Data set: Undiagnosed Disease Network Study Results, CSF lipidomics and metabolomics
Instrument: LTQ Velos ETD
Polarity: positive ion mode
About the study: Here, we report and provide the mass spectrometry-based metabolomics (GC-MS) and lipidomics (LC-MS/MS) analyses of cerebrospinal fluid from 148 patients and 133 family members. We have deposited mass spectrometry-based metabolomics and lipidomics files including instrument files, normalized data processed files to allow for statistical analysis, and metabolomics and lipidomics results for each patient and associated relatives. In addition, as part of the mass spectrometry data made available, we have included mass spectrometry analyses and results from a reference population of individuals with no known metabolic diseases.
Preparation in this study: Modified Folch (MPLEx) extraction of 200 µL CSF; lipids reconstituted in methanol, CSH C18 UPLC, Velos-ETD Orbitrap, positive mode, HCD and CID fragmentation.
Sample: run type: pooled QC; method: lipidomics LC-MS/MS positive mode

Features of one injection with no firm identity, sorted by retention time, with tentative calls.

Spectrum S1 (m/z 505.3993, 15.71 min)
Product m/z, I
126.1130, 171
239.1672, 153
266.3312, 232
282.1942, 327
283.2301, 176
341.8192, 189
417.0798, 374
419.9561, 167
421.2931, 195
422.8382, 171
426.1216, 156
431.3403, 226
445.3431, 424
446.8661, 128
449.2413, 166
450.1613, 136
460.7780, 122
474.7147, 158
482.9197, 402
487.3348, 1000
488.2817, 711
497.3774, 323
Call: Ion formula probably C30H53N2O4+. A better scan would help confirm this. Much of the strong signal is not assigned to this ion.

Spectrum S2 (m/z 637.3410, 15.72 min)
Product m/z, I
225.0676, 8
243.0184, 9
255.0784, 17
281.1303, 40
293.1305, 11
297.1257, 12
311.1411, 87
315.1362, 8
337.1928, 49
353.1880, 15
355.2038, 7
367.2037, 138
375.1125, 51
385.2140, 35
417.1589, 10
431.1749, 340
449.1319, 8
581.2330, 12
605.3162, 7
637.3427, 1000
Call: Candidate ion formulas, none certain: C34H55O7P2+ (score 0.67, explains 94%). If right, neutral C34H54O7P2, [M+H]+. If C34H55O7P2+: peaks explained: 431.1749 C20H33O6P2+, 375.1125 C16H25O6P2+, 367.2037 C20H32O4P+, 353.1880 C19H30O4P+, 337.1928 C19H30O3P+, 311.1411 C16H24O4P+, 281.1303 C15H22O3P+, 255.0784 C12H16O4P+. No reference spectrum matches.

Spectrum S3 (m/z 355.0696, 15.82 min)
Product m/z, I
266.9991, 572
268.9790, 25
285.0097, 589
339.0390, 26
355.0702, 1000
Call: Reads as siloxane background ion.

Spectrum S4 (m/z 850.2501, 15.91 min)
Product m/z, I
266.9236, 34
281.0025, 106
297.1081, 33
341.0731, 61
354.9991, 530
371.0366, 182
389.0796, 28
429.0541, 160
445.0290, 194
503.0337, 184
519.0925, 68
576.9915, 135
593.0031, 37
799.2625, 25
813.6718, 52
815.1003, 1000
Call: Reads as siloxane background ion. A better scan would help confirm this.

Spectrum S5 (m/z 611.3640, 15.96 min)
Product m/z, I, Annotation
443.1770, 144, C28H28O3P+
499.2394, 1000, C32H36O3P+
555.3023, 209, C36H44O3P+
Call: Ion formula probably C40H52O3P+. Class: Benzene and substituted derivatives.
Ranked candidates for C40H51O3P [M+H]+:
- 0.10 CC(C)(C)c1ccc(OP(Oc2ccc(-c3ccccc3)cc2)Oc2ccc(C(C)(C)C)cc2C(C)(C)C)c(C(C)(C)C)c1 (in silico)
- 0.90 not listed

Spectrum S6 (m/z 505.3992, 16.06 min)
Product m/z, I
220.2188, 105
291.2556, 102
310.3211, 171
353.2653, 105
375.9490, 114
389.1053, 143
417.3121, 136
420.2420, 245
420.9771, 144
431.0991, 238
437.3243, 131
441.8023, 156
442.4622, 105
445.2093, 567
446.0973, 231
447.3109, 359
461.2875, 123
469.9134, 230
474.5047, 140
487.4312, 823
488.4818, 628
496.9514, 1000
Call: Ion formula probably C30H53N2O4+. A better scan would help confirm this. Much of the strong signal is not assigned to this ion.

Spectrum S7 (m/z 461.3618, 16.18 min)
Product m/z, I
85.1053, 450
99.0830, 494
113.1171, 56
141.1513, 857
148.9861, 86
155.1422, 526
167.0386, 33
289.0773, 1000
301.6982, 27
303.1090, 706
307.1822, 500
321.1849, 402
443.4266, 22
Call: The ion is C29H49O4+. A better scan would help confirm this. Much of the strong signal is not assigned to this ion.

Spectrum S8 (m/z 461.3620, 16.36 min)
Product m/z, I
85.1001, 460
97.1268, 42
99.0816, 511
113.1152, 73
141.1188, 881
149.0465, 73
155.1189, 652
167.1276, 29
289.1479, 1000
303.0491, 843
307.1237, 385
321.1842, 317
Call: The ion is C29H49O4+. A better scan would help confirm this. Much of the strong signal is not assigned to this ion.

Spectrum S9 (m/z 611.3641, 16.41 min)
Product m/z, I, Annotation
443.1777, 141, C28H28O3P+
499.2399, 1000, C32H36O3P+
500.2430, 62, 
555.3032, 245, C36H44O3P+
Call: Ion formula probably C40H52O3P+. Class: Benzene and substituted derivatives.
Ranked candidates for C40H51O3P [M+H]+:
- 0.10 CC(C)(C)c1ccc(OP(Oc2ccc(-c3ccccc3)cc2)Oc2ccc(C(C)(C)C)cc2C(C)(C)C)c(C(C)(C)C)c1 (in silico)
- 0.90 not listed

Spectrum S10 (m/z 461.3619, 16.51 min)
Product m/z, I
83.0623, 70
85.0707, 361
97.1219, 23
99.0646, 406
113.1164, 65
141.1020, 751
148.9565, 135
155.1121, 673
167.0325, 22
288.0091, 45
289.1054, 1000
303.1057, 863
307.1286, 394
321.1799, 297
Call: Ion formula probably C29H49O4+. A better scan would help confirm this. Much of the strong signal is not assigned to this ion.

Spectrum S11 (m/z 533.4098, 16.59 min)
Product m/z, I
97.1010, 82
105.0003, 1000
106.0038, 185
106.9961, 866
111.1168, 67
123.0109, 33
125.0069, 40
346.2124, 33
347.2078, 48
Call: Fragments with one fitting formula: 111.1168 C8H15+, 97.1010 C7H13+. Formula: undetermined. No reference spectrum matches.

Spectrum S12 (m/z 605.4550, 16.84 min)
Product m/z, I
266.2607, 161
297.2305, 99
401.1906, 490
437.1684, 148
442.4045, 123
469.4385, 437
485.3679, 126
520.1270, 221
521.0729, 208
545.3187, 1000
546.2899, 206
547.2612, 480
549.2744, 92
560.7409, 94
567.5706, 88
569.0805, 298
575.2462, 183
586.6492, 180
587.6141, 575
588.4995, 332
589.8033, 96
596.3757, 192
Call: Ion formula probably C40H61O4+. A better scan would help confirm this.

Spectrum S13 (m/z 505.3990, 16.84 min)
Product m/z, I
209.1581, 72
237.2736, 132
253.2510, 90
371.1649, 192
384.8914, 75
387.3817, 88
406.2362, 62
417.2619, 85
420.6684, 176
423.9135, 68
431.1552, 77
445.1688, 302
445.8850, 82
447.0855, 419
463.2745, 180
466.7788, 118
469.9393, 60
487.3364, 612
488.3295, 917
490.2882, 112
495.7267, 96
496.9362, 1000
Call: Ion formula probably C30H53N2O4+. A better scan would help confirm this. Much of the strong signal is not assigned to this ion.

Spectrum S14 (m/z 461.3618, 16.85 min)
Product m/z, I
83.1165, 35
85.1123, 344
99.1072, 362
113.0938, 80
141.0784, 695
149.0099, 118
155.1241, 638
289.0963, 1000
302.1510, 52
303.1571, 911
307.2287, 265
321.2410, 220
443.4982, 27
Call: Ion formula probably C29H49O4+. A better scan would help confirm this. Much of the strong signal is not assigned to this ion.

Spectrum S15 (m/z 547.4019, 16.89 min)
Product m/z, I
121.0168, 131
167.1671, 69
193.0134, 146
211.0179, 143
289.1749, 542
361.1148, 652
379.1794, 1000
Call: Ion formula probably C30H59O6S+. A better scan would help confirm this. Much of the strong signal is not assigned to this ion.
